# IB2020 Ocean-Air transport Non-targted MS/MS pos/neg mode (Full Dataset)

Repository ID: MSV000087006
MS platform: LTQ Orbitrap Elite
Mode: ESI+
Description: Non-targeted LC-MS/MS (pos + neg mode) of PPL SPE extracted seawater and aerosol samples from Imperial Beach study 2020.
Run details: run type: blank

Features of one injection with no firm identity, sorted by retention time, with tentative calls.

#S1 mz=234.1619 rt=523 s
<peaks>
61.054 ... 16
69.070 ... 21 = C5H9+ (C7H16ClNO lost)
81.069 ... 39 = C6H9+ (C6H16ClNO lost)
83.085 ... 110 = C6H11+ (C6H14ClNO lost)
97.064 ... 28 = C6H9O+ (C6H16ClN lost)
97.101 ... 74 = C7H13+ (C5H12ClNO lost)
100.075 ... 49 = C5H10NO+ (C7H15Cl lost)
107.085 ... 38 = C8H11+ (C4H14ClNO lost)
111.080 ... 33 = C7H11O+ (C5H14ClN lost)
114.091 ... 57 = C6H12NO+ (C6H13Cl lost)
121.101 ... 38 = C9H13+ (C3H12ClNO lost)
125.095 ... 30 = C8H13O+ (C4H12ClN lost)
128.106 ... 44 = C7H14NO+ (C5H11Cl lost)
135.116 ... 21
151.038 ... 44
163.148 ... 269
181.158 ... 124
198.185 ... 198 = C12H24NO+ (HCl lost)
234.162 ... 999 = C12H25ClNO+ (precursor)
</peaks>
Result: Tentative composition C12H25ClNO+.

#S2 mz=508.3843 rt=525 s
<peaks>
83.085 ... 120 = C6H11+
89.059 ... 515 = C4H9O2+
93.069 ... 74 = C7H9+
95.085 ... 194 = C7H11+
107.070 ... 41 = C4H11O3+
107.085 ... 159 = C8H11+
109.101 ... 179 = C8H13+
121.101 ... 215 = C9H13+
125.096 ... 85 = C8H13O+
133.086 ... 679 = C6H13O3+
135.117 ... 999 = C10H15+
149.132 ... 127 = C11H17+
151.096 ... 81 = C6H15O4+
151.148 ... 57 = C11H19+
153.127 ... 270 = C10H17O+
177.112 ... 226 = C8H17O4+
191.179 ... 305 = C14H23+
195.123 ... 125 = C8H19O5+
209.190 ... 172 = C14H25O+
239.149 ... 120 = C10H23O6+
283.175 ... 591 = C12H27O7+
</peaks>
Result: Ion C26H54NO8+, likely [M+NH4]+ of C26H50O8; structure open.

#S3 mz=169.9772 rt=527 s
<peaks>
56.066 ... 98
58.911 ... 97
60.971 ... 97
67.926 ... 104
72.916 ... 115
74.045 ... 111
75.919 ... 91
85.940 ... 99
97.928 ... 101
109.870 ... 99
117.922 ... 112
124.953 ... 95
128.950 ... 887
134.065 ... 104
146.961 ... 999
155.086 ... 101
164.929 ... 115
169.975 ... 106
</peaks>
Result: Likely inorganic or metal-containing ion.

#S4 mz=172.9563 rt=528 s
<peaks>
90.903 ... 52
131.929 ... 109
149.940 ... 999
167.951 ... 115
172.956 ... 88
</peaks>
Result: Likely inorganic or metal-containing ion.

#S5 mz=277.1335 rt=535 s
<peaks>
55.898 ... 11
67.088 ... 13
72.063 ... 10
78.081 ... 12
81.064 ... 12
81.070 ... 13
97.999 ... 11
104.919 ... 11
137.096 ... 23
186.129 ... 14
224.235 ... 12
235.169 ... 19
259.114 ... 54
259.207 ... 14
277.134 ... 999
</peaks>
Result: No confident formula. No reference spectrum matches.

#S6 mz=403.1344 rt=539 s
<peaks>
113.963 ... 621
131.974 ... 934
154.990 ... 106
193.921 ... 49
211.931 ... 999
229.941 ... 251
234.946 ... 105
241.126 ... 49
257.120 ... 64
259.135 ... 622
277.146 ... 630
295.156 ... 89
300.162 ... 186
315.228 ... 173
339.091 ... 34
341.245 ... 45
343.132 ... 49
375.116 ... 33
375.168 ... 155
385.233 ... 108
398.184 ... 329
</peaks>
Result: Likely iron adduct ion: FeC16H31N2O4S+.

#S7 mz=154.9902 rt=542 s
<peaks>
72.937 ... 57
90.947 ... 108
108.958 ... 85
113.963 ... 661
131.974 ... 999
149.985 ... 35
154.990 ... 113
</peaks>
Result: Likely inorganic or metal-containing ion.

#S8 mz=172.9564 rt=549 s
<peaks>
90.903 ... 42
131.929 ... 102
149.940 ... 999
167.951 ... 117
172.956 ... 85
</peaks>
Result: Likely inorganic or metal-containing ion.

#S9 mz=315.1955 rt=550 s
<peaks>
80.952 ... 30
154.108 ... 55
170.085 ... 93
187.111 ... 781 = C13H15O+ (C7H12O2 lost)
199.113 ... 39
227.144 ... 41
269.190 ... 139 = C19H25O+ (CH2O2 lost)
315.196 ... 999 = C20H27O3+ (precursor)
</peaks>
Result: The ion is C20H27O3+. A better scan would help confirm this.
Ranked candidates for C20H26O3 [M+H]+: 4-Oxoretinoic acid, CC(C=CC1=C(C)C(=O)CCC1(C)C)=CC=CC(C)=CC(=O)O: 0.41; something else: 0.59

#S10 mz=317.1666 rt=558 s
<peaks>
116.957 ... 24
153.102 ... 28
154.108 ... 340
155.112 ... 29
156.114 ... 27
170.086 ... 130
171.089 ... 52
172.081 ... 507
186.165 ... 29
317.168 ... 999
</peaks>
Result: No confident formula. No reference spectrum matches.

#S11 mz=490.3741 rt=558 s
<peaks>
104.107 ... 370 = C5H14NO+
132.102 ... 103 = C6H14NO2+
490.373 ... 999 = C26H52NO7+ (precursor)
</peaks>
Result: Likely LDGCC 16:0, CCCCCCCCCCCCCCCC(=O)OCC(O)COC(OCC[N+](C)(C)C)C(=O)[O-] or a close isomer (C26H51NO7, [M+H]+).
Ranked candidates for C26H51NO7 [M+H]+: LDGCC 16:0, CCCCCCCCCCCCCCCC(=O)OCC(O)COC(OCC[N+](C)(C)C)C(=O)[O-]: 0.84; something else: 0.16

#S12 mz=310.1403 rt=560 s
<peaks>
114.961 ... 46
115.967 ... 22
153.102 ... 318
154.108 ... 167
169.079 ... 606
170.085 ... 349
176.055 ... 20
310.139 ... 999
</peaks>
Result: No confident formula. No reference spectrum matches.

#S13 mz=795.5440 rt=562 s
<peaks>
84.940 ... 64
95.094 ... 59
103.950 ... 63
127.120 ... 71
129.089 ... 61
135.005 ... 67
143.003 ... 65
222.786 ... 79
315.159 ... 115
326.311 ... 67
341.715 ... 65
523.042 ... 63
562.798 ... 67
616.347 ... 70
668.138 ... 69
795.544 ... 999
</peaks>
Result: The ion is C39H80NaO14+. Another ion of the same compound would help confirm this.

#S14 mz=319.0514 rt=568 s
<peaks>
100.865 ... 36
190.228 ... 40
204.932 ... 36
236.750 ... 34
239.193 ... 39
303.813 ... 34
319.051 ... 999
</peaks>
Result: Likely inorganic or metal-containing ion.

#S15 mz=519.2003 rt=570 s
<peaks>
106.065 ... 715 = C7H8N+
108.080 ... 999 = C7H10N+
132.044 ... 710
162.052 ... 132 = C7H7F3N+
225.101 ... 66 = C14H13N2O+
293.090 ... 122 = C15H12F3N2O+
332.173 ... 56
358.155 ... 253 = C22H20N3O2+ (C7H6F3N lost)
412.126 ... 360
459.181 ... 69
</peaks>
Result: Ion C29H26F3N4O2+, likely [M+H]+ of C29H25F3N4O2; structure open. Likely class: Benzene and substituted derivatives.
